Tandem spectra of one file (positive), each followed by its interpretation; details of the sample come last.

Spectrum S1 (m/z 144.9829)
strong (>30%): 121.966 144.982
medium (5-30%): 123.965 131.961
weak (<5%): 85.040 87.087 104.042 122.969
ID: Ion formula probably C5H2N2NaS+. A better scan would help confirm this. Some main peaks are unassigned, so the spectrum may be mixed. RT 9.6 min.

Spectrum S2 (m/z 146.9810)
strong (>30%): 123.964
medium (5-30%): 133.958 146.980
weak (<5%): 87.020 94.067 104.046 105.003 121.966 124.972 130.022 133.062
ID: Reads as inorganic or metal-containing ion. Confidence 0.80. RT 9.7 min.

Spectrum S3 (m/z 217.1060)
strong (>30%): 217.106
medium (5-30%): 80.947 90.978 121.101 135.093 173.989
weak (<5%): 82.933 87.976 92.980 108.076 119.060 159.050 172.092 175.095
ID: Reads as inorganic or metal-containing ion. A better scan would help confirm this. Confidence 0.78. RT 9.7 min.

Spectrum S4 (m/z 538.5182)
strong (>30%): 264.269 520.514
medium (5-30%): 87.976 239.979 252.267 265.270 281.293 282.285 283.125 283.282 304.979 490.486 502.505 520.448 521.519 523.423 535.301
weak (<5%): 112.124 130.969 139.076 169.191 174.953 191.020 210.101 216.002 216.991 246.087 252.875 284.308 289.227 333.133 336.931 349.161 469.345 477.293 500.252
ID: Likely the lipid Cer 34:1;O2 (C34H67NO3, [M+H]+). A better scan would help confirm this. Confidence 0.71. RT 9.7 min.
Annotated peaks: 139.076 = C8H11O2+; 252.267 = C17H34N+; 264.269 = C18H34N+; 520.514 = C34H66NO2+

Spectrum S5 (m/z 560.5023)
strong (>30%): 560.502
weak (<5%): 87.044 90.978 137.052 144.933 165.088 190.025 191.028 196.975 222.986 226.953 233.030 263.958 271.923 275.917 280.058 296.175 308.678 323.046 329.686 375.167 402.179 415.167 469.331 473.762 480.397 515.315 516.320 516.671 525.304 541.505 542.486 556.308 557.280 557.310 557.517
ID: Ion formula probably C36H66NO3+. A better scan would help confirm this. RT 9.7 min.

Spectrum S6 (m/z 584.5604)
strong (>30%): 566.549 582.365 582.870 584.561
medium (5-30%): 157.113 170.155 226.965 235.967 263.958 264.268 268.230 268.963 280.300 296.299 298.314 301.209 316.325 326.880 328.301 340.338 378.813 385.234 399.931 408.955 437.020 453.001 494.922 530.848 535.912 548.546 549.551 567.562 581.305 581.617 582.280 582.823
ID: Composition C36H74NO4+; not identified further. A better scan would help confirm this. RT 9.8 min.

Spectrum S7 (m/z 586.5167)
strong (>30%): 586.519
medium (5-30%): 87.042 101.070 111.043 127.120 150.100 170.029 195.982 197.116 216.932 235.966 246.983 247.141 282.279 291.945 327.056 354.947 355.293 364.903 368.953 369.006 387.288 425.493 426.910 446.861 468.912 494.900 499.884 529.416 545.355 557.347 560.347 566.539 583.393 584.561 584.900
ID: Composition C36H69NNaO3+; not identified further. Another ion of the same compound would help confirm this. RT 9.8 min.

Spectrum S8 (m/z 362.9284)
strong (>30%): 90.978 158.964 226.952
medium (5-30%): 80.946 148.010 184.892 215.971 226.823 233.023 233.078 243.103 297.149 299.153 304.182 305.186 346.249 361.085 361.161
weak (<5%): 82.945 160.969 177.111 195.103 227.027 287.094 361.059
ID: Reads as inorganic or metal-containing ion. Confidence 0.80. RT 9.9 min.

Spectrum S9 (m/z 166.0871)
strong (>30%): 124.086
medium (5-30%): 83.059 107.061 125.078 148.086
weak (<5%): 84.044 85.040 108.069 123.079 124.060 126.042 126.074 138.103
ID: Ion formula probably C9H12NO2+. A better scan would help confirm this. RT 9.9 min.

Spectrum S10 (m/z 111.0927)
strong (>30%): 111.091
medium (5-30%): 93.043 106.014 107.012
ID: Ion formula probably C6H11N2+. A better scan would help confirm this. RT 9.9 min.

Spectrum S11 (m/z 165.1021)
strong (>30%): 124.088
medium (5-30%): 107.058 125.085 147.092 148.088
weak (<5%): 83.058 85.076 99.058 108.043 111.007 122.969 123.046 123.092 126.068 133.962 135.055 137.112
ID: Tentative formulas, best first: C9H13N2O+ (49% of fragment height). Top candidate: [M+H]+ of C9H12N2O. Under C9H13N2O+: peaks explained: 147.092 C9H11N2+, 123.092 C7H11N2+. RT 9.9 min.

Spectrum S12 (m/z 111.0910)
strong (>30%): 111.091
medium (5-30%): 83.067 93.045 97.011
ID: Ion formula probably C6H11N2+. A better scan would help confirm this. RT 10.0 min.

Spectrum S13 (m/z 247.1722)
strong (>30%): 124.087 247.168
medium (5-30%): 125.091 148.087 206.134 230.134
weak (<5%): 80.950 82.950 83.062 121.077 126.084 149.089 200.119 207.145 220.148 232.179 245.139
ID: Ion formula probably C16H23O2+. A better scan would help confirm this. Some main peaks are unassigned, so the spectrum may be mixed. RT 10.0 min.

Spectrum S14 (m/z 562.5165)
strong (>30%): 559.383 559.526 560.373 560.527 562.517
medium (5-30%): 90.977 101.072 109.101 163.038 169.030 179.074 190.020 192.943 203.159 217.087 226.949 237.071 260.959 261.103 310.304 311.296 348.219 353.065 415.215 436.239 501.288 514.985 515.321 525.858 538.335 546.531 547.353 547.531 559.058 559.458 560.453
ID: Ion formula probably C36H68NO3+. A better scan would help confirm this. RT 10.0 min.

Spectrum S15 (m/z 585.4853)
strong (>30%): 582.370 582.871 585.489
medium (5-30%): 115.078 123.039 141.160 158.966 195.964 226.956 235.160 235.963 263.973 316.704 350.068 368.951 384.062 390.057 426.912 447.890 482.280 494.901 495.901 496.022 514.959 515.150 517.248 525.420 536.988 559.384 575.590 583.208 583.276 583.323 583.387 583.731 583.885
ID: Composition C36H66NaO4+; not identified further. A better scan would help confirm this. Some main peaks are unassigned, so the spectrum may be mixed. RT 10.1 min.

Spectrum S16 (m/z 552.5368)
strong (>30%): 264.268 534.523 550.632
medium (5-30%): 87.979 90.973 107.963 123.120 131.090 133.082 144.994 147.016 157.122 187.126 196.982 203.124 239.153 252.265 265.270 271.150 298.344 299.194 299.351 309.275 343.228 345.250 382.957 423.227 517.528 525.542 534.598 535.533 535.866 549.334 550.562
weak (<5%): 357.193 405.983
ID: Ion formula probably C35H70NO3+. RT 10.1 min.

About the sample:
Sample origin: Homo sapiens
Mass spectrometer: impact
Preparation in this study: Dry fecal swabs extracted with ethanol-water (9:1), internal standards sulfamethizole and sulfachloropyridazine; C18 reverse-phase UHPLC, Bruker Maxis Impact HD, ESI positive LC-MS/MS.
Material: feces
Time: day 12
Method: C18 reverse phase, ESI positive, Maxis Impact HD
Extract: ethanol-water (9:1)
Clinical group: healthy
Title: Malawi Legume Study
Keywords: Stool, metabolomics
Accession: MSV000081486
